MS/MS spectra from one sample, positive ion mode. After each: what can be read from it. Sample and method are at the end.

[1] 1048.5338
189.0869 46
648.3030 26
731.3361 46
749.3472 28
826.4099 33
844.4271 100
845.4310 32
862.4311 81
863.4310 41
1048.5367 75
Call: No confident match or formula. Eluted at 217 s.

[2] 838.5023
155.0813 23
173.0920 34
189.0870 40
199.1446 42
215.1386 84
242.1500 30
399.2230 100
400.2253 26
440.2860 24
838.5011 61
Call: Low-mass fragments fit 173.0920 C7H13N2O3+, 155.0813 C7H11N2O2+. Eluted at 204 s.

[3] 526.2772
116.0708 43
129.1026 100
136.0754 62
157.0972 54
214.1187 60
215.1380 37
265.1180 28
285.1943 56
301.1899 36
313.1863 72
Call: Low-mass fragments fit 157.0972 C7H13N2O2+, 136.0754 C8H10NO+, 129.1026 C6H13N2O+, 116.0708 C5H10NO2+. Eluted at 194 s.

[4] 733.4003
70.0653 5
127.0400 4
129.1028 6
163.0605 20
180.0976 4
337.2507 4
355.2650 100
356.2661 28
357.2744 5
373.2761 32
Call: Low-mass fragments fit 163.0605 C6H11O5+, 129.1028 C6H13N2O+, 70.0653 C4H8N+. Eluted at 260 s.

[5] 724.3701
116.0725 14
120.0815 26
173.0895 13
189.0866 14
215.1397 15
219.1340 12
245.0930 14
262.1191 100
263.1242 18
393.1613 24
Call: Likely formula C33H53N7O9S ([M+H]+, ion C33H54N7O9S+). This scan alone may not settle the call. Eluted at 241 s.
Peak assignments: 262.1191: C13H16N3O3+ | 245.0930: C13H13N2O3+ | 219.1340: C9H19N2O4+ | 215.1397: C10H19N2O3+ | 189.0866: C7H13N2O4+ | 120.0815: C8H10N+

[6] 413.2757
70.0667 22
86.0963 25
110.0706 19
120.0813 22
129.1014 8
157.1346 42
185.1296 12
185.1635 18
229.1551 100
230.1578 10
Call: Likely formula C20H36N4O5 ([M+H]+, ion C20H37N4O5+). Class: Polypeptides. This scan alone may not settle the call. Eluted at 212 s.
Peak assignments: 229.1551: C11H21N2O3+ | 185.1296: C9H17N2O2+ | 157.1346: C8H17N2O+ | 129.1014: C6H13N2O+ | 120.0813: C8H10N+ | 110.0706: C5H8N3+ | 86.0963: C5H12N+

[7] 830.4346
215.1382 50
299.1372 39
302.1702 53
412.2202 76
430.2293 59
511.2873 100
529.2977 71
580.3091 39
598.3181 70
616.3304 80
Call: Not annotated. Eluted at 187 s.

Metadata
Source: Acinonyx jubatus
MS platform: maXis
Study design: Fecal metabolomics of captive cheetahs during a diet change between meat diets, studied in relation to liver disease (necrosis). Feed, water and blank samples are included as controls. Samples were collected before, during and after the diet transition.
Method: C18 positive ESI maXis
Health: healthy
Time: DAY 88
Material: feces
Project: SEED - Cheetah diet / liver necrosis study -- data with LC RT shift
Keywords: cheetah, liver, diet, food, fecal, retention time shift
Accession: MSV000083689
